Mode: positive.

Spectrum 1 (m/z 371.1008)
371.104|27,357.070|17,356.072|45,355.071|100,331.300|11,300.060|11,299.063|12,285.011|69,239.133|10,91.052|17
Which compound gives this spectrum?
Likely siloxane background ion. It comes off at 5.4 min.

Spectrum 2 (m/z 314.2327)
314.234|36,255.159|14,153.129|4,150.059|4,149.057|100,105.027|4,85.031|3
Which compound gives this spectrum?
Ion formula probably C17H32NO4+. This scan alone may not settle the call. Some main peaks are unassigned, so the spectrum may be mixed. It comes off at 3.3 min.

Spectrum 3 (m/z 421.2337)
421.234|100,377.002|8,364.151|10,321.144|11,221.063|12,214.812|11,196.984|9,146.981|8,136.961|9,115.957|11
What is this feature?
Composition C18H39NaO7P+; not identified further. This scan alone may not settle the call. It comes off at 4.6 min.

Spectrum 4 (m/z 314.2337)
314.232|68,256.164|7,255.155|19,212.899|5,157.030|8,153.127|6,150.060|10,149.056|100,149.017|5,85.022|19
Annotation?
Composition C17H32NO4+; not identified further. Some main peaks are unassigned, so the spectrum may be mixed. It comes off at 3.4 min.

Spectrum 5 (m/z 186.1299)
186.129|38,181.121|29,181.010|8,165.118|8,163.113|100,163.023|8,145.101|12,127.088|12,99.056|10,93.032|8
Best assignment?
No annotation. It comes off at 3.2 min.

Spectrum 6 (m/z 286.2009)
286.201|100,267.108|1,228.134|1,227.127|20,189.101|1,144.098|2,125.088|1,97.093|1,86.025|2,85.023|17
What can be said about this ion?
Composition C15H28NO4+; not identified further. This scan alone may not settle the call. It comes off at 2.9 min.

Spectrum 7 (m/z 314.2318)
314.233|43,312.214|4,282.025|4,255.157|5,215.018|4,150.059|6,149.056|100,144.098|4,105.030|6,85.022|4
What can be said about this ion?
Ion formula probably C17H32NO4+. This scan alone may not settle the call. Some main peaks are unassigned, so the spectrum may be mixed. It comes off at 3.3 min.

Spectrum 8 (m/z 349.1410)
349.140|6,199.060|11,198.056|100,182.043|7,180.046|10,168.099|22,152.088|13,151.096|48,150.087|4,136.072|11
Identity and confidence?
Ion formula probably C20H22NaO4+. Another ion of the same compound would help confirm this. Some main peaks are unassigned, so the spectrum may be mixed. It comes off at 2.7 min.

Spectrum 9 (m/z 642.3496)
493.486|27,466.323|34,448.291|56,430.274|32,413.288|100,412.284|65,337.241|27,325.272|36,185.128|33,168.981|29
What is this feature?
[M+H]+ of C32H51NO12; a weak lead is CC(CCC(=O)NCC(=O)O)C1CCC2C3C(O)CC4CC(OC5OC(C(=O)O)C(O)C(O)C5O)CCC4(C)C3CC(O)C12C or something close to it. Likely class: Steroids and steroid derivatives. This scan alone may not settle the call. It comes off at 2.9 min.
Assigned peaks: 325.272 C20H37O3+; 412.284 C26H38NO3+; 413.288 C23H41O6+; 448.291 C22H42NO8+
Ranked candidates for C32H51NO12 [M+H]+: CC(CCC(=O)NCC(=O)O)C1CCC2C3C(O)CC4CC(OC5OC(C(=O)O)C(O)C(O)C5O)CCC4(C)C3CC(O)C12C: 19%; CC(CCC(=O)NCC(=O)O)C1CCC2C3CCC4CC(OC5OC(C(=O)O)C(O)C(O)C5O)CC(O)C4(C)C3CC(O)C12C: 7%; other: 74%

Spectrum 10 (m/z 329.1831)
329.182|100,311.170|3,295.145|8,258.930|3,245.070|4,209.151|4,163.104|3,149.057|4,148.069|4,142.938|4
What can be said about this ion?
Ion formula probably C17H26N2NaO3+. Another ion of the same compound would help confirm this. It comes off at 3.2 min.

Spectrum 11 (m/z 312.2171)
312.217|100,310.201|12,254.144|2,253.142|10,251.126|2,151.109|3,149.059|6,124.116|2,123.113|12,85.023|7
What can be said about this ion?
Ion formula probably C17H30NO4+. It comes off at 3.0 min.

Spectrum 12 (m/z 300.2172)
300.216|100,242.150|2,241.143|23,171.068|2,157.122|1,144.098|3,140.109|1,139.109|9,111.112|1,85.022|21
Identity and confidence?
Ion formula probably C16H30NO4+. This scan alone may not settle the call. It comes off at 3.0 min.

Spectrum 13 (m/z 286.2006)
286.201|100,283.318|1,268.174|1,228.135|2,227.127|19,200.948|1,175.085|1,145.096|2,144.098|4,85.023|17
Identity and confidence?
Composition C15H28NO4+; not identified further. It comes off at 2.9 min.

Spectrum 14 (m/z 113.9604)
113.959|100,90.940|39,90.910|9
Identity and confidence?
Likely inorganic or metal-containing ion. This scan alone may not settle the call. It comes off at 4.5 min.

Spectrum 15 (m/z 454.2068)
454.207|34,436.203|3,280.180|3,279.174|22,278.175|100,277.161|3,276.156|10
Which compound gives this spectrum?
Likely formula C22H31NO9 ([M+H]+, ion C22H32NO9+). This scan alone may not settle the call. It comes off at 2.9 min.
Assigned peaks: 276.156 C16H22NO3+; 278.175 C16H24NO3+; 279.174 C20H23O+; 454.207 precursor
Ranked candidates for C22H31NO9 [M+H]+: O=C(O)C1OC(Oc2cc(CCCCC(=O)N3CCCCC3)ccc2O)C(O)C(O)C1O (in silico): 7%; O=C(O)C1OC(Oc2ccc(CCCCC(=O)N3CCCCC3)cc2O)C(O)C(O)C1O (in silico): 7%; other: 86%

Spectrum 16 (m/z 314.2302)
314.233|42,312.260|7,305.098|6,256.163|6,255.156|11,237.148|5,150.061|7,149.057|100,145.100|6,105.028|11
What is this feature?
Ion formula probably C17H32NO4+. This scan alone may not settle the call. Some main peaks are unassigned, so the spectrum may be mixed. It comes off at 3.3 min.

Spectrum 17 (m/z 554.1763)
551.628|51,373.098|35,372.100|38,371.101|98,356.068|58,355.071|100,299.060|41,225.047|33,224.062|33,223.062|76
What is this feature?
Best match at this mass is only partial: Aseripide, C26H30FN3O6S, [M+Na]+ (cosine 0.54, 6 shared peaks). It comes off at 5.4 min.

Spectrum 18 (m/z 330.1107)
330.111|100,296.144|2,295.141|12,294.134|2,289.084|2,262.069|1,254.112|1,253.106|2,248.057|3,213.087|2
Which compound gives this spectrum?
Ion formula probably C16H17ClN5O+. It comes off at 3.0 min.
Assigned peaks: 248.057 C12H11ClN3O+ (C4H6N2 lost); 253.106 C14H13N4O+ (C2H4ClN lost); 289.084 C14H14ClN4O+ (C2H3N lost); 294.134 C16H16N5O+ (HCl lost); 330.111 precursor

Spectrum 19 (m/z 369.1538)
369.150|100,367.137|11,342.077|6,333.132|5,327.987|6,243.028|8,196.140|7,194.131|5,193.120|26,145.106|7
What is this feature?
Composition C16H26NaO8+; not identified further. This scan alone may not settle the call. It comes off at 2.8 min.

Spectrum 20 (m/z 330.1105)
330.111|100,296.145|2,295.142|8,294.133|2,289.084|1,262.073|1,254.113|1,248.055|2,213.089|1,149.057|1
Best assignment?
Ion formula probably C16H17ClN5O+. It comes off at 3.1 min.
Assigned peaks: 149.057 C4H10ClN4+; 248.055 C12H11ClN3O+ (C4H6N2 lost); 262.073 C13H13ClN3O+ (C3H4N2 lost); 289.084 C14H14ClN4O+ (C2H3N lost); 294.133 C16H16N5O+ (HCl lost); 330.111 precursor

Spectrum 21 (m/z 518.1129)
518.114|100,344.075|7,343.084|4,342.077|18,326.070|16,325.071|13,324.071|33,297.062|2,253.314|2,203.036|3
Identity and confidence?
Composition C24H22ClFN3O7+; not identified further. Likely class: Benzodiazepines. It comes off at 2.8 min.

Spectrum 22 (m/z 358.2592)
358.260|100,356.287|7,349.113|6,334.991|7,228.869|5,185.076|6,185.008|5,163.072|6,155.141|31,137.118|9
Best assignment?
Composition C19H36NO5+; not identified further. This scan alone may not settle the call. It comes off at 3.4 min.

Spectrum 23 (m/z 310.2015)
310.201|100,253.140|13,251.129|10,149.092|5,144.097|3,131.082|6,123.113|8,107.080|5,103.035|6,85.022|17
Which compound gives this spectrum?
Composition C17H28NO4+; not identified further. This scan alone may not settle the call. It comes off at 3.0 min.

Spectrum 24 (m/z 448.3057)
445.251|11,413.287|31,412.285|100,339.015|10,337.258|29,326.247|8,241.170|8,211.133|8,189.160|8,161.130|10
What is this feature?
Composition C26H42NO5+; not identified further. Likely class: Steroids and steroid derivatives. It comes off at 3.4 min.
Assigned peaks: 211.133 C12H19O3+; 326.247 C22H32NO+; 412.285 C26H38NO3+ (2 H2O lost)
Ranked candidates for C26H43NO6 [M+H-H2O]+: CC(CCC(=O)NCC(=O)O)C1CCC2C3CC(O)C4CC(O)CCC4(C)C3CC(O)C12C: 30%; other: 70%

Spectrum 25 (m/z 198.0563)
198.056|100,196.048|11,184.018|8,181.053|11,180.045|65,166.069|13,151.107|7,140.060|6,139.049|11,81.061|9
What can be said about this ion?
Composition C9H12NO2S+; not identified further. This scan alone may not settle the call. It comes off at 2.8 min.

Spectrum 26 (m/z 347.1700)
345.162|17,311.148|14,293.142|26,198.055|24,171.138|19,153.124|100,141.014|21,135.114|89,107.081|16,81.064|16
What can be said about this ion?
Ion formula probably C16H27O8+. This scan alone may not settle the call. Some main peaks are unassigned, so the spectrum may be mixed. It comes off at 2.8 min.

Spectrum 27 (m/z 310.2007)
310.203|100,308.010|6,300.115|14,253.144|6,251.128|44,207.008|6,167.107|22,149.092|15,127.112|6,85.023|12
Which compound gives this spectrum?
Composition C17H28NO4+; not identified further. This scan alone may not settle the call. It comes off at 3.0 min.
Assigned peaks: 127.112 C8H15O+; 167.107 C10H15O2+; 251.128 C14H19O4+ (C3H9N lost); 253.144 C14H21O4+ (C3H7N lost); 310.203 precursor

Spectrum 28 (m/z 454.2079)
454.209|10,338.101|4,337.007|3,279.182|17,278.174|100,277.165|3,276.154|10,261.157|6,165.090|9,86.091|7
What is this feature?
Likely formula C22H31NO9 ([M+H]+, ion C22H32NO9+). This scan alone may not settle the call. It comes off at 2.9 min.
Assigned peaks: 165.090 C10H13O2+; 278.174 C16H24NO3+; 338.101 C19H16NO5+; 454.209 precursor
Ranked candidates for C22H31NO9 [M+H]+: O=C(O)C1OC(Oc2cc(CCCCC(=O)N3CCCCC3)ccc2O)C(O)C(O)C1O (in silico): 7%; O=C(O)C1OC(Oc2ccc(CCCCC(=O)N3CCCCC3)cc2O)C(O)C(O)C1O (in silico): 7%; other: 86%

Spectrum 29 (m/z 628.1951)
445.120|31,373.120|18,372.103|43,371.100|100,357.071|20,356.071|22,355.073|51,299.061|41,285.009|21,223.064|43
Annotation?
Likely siloxane background ion. It comes off at 5.8 min.

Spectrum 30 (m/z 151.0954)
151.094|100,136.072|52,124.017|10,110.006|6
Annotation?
Ion formula probably C6H15O4+. This scan alone may not settle the call. It comes off at 2.8 min.
Ranked candidates for C6H14O4 [M+H]+: Triethylene glycol, OCCOCCOCCO: 9%; 4-(hydroxymethyl)pentane-1,2,5-triol, OCC(O)CC(CO)CO: 3%; other: 88%

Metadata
Organism or sample type: Homo sapiens
MS platform: maXis
Clinical group: healthy
Material: urine
Data set: DrugMetabolism
